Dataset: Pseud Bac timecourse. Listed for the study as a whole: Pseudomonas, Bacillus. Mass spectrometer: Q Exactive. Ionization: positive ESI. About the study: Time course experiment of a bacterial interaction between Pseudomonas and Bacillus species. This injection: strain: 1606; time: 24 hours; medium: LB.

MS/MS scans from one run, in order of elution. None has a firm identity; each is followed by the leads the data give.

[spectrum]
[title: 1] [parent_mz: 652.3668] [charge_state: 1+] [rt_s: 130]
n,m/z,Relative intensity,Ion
1,86.0965,8,C5H12N+
2,130.0499,5,C5H8NO3+
3,147.0764,28,C5H11N2O3+
4,169.1336,26,C9H17N2O+
5,185.1649,11,C10H21N2O+
6,197.1285,11,C10H17N2O2+
7,208.1081,6,C10H14N3O2+
8,211.1444,2,
9,213.1599,12,C11H21N2O2+
10,217.1186,12,C9H17N2O4+
11,227.1029,8,C10H15N2O4+
12,244.1292,100,C10H18N3O4+
13,276.1709,3,
14,310.2123,9,C16H28N3O3+
15,314.1706,20,C14H24N3O5+
16,322.1761,3,
17,339.2027,3,
18,381.2865,3,
19,409.2811,4,
20,440.2505,10,C20H34N5O6+
21,634.3559,4,
22,652.3672,3,precursor
Call: C30H50N7O9+; most likely C30H49N7O9 as [M+H]+. No structure assigned.

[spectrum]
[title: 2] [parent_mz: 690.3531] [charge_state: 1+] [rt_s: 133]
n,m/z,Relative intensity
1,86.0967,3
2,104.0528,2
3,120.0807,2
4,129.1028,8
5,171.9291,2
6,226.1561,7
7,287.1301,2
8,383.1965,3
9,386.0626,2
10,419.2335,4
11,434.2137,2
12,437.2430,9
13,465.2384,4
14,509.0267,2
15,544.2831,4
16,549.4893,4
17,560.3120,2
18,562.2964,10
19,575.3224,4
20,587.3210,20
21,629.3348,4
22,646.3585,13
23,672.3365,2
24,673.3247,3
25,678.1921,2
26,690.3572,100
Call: By mass alone: 129.1028 C6H13N2O+, 120.0807 C8H10N+, 86.0967 C5H12N+. No confident formula. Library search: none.

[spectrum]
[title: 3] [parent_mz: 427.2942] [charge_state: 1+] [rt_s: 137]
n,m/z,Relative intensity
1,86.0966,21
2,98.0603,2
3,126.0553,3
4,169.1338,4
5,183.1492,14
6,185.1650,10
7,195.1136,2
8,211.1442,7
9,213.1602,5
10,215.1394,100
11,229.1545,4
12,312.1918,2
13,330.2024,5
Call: By mass alone: 86.0966 C5H12N+. Often a marker: 86.0966 (leucine or isoleucine immonium); isomers are possible. Formula candidates: C26H39N2O3+ (91% of fragment height). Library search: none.

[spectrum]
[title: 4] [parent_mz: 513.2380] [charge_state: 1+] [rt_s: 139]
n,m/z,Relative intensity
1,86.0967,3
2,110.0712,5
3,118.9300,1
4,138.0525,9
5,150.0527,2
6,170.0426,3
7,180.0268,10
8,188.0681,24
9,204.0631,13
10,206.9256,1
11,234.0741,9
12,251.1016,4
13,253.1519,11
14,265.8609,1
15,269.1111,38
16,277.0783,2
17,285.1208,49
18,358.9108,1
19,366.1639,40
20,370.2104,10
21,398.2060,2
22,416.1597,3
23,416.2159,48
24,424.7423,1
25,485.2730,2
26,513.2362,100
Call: By mass alone: 110.0712 C5H8N3+, 86.0967 C5H12N+. No confident formula. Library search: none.

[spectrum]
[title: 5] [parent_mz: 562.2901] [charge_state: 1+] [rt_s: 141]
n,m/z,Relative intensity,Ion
1,104.0529,24,C4H10NS+
2,130.0864,3,
3,141.0659,2,
4,157.0977,2,
5,175.1078,4,
6,185.0922,14,C8H13N2O3+
7,203.1027,5,C8H15N2O4+
8,229.1549,100,C11H21N2O3+
9,316.1328,4,C13H22N3O4S+
10,348.1895,2,
11,360.1955,9,C16H30N3O4S+
12,415.2684,4,
13,461.2748,4,
14,500.3206,3,
Call: C24H44N5O8S+; most likely C24H43N5O8S as [M+H]+. No structure assigned.

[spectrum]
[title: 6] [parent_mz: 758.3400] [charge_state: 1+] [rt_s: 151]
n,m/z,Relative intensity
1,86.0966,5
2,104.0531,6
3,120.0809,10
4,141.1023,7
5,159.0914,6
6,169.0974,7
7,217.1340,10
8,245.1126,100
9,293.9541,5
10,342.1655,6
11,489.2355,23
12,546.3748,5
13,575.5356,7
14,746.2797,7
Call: By mass alone: 169.0974 C8H13N2O2+, 159.0914 C10H11N2+, 141.1023 C7H13N2O+, 120.0809 C8H10N+, 86.0966 C5H12N+. No confident formula. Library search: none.

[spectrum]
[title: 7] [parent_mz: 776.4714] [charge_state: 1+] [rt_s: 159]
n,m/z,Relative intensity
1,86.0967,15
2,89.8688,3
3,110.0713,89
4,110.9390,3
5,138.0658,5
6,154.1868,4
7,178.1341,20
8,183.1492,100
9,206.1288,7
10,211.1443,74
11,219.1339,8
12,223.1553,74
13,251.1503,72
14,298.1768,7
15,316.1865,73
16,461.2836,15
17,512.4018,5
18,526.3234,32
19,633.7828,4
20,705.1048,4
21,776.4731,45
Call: By mass alone: 110.0713 C5H8N3+, 86.0967 C5H12N+. Often a marker: 110.0713 (histidine immonium), 86.0967 (leucine or isoleucine immonium); isomers are possible. No confident formula. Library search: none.

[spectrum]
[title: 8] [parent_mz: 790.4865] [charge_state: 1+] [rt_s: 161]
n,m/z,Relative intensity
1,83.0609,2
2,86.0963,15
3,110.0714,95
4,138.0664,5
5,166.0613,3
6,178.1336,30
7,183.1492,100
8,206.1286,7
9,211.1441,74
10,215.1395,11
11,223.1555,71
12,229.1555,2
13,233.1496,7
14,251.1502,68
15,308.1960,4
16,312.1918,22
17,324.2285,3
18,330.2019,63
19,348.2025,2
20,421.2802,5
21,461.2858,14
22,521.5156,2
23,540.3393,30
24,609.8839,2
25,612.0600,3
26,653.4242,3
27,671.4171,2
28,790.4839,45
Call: By mass alone: 110.0714 C5H8N3+, 86.0963 C5H12N+. Often a marker: 110.0714 (histidine immonium), 86.0963 (leucine or isoleucine immonium); isomers are possible. No confident formula. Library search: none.

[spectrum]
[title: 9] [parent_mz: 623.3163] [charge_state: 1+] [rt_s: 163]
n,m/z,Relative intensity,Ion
1,86.0965,3,C5H12N+
2,136.0756,3,C8H10NO+
3,183.1492,8,C10H19N2O+
4,184.1524,4,C6H19N5Na+
5,211.1440,5,C11H19N2O2+
6,212.1466,2,
7,217.1346,1,
8,218.1361,1,
9,263.1405,1,C17H20NaO+
10,296.1360,8,
11,322.1740,3,C14H25N3NaO4+
12,324.1322,1,C16H19N3NaO3+
13,342.1424,8,C16H21N3NaO4+
14,360.1943,5,C22H27NNaO2+
15,361.1978,6,
16,438.2141,1,
17,439.1950,26,
18,506.2730,19,C26H37N5NaO4+ (loss of C4H7NO3)
19,510.2269,1,
20,534.2691,1,
21,551.3018,1,
22,552.2794,24,C27H39N5NaO6+ (loss of C3H5NO)
23,561.3069,1,
24,623.3162,100,precursor
Call: C30H44N6NaO7+; most likely C30H44N6O7 as [M+Na]+. No structure assigned. This ion alone may not settle the call.

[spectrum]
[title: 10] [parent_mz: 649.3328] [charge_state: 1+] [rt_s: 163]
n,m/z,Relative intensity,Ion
1,198.0627,1,C6H8N5O3+
2,251.1987,1,
3,292.1257,3,
4,398.1747,2,
5,405.2095,2,
6,439.1947,12,
7,442.3189,2,
8,506.2746,3,
9,536.2480,29,C26H35N5NaO6+ (loss of C6H11NO)
10,600.4994,2,
11,649.3322,100,precursor
Call: Tentatively Isoleucine, L-prolyl-phenylalanyl-prolylglycyl-prolyl-, CCC(C)C(NC(=O)C1CCCN1C(=O)CNC(=O)C1CCCN1C(=O)C(Cc1ccccc1)NC(=O)C1CCCN1)C(=O)O or a related isomer (C32H46N6O7, [M+Na]+). Class: Polypeptides.
Possible structures for C32H46N6O7 [M+Na]+ (probability): 68% Isoleucine, L-prolyl-phenylalanyl-prolylglycyl-prolyl-, CCC(C)C(NC(=O)C1CCCN1C(=O)CNC(=O)C1CCCN1C(=O)C(Cc1ccccc1)NC(=O)C1CCCN1)C(=O)O; 3% CC(C)CC(NC(=O)C1CCCN1C(=O)CNC(=O)C1CCCN1C(=O)C(Cc1ccccc1)NC(=O)C1CCCN1)C(=O)O (in silico); 29% none of these

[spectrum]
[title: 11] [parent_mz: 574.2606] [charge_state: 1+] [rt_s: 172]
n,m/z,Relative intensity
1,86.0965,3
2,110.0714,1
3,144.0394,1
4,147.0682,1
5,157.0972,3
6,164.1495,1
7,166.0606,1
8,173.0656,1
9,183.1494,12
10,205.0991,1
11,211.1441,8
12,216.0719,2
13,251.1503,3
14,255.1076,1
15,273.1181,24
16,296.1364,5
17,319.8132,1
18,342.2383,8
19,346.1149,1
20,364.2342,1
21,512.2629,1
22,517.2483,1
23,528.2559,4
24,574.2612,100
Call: Neutral losses: CH2O2 to 528.2559. By mass alone: 157.0972 C7H13N2O2+, 86.0965 C5H12N+. No confident formula. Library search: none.

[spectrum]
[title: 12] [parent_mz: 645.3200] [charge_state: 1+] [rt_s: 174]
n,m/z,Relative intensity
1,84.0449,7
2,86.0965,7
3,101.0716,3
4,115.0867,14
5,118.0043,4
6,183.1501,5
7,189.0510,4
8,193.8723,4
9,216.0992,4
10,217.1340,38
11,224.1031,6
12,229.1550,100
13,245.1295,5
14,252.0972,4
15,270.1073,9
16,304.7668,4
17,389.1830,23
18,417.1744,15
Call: By mass alone: 115.0867 C5H11N2O+, 86.0965 C5H12N+, 84.0449 C4H6NO+. No confident formula. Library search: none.

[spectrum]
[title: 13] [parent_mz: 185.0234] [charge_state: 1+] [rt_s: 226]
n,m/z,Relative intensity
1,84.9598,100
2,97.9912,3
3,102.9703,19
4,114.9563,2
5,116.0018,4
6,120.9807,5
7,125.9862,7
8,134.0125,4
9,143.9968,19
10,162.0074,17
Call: Probably not a sample metabolite as such: calcium adduct ion, CaC5H9N2O3+.

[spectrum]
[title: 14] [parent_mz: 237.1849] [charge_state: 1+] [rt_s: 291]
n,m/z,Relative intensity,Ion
1,79.0545,4,C6H7+ (loss of C9H18O2)
2,81.0700,4,C6H9+ (loss of C9H16O2)
3,85.1011,6,C6H13+ (loss of C9H12O2)
4,90.9766,15,
5,93.0698,4,C7H9+ (loss of C8H16O2)
6,95.0857,6,C7H11+ (loss of C8H14O2)
7,107.0860,6,C8H11+ (loss of C7H14O2)
8,113.0963,17,C7H13O+ (loss of C8H12O)
9,121.1009,6,C9H13+ (loss of C6H12O2)
10,125.0696,3,
11,125.0962,5,C8H13O+ (loss of C7H12O)
12,125.9639,6,
13,134.1705,3,
14,139.1115,6,C9H15O+ (loss of C6H10O)
15,149.0952,3,C10H13O+ (loss of C5H12O)
16,149.9611,5,
17,153.0910,26,C9H13O2+ (loss of C6H12)
18,154.9672,6,
19,160.0687,5,
20,163.1119,4,C11H15O+ (loss of C4H10O)
21,172.9774,39,
22,190.9881,7,
23,212.0387,4,
24,219.1746,8,C15H23O+ (loss of H2O)
25,237.1849,100,precursor
Call: Ion formula C15H25O2+; adduct and structure open.

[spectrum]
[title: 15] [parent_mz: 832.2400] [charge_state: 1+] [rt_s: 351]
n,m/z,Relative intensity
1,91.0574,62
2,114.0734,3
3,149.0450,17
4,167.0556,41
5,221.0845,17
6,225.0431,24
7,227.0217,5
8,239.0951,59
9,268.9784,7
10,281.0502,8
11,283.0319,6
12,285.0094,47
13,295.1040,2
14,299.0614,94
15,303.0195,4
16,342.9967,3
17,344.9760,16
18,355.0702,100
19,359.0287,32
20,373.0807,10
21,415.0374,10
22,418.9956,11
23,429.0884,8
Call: Reads as siloxane background ion.
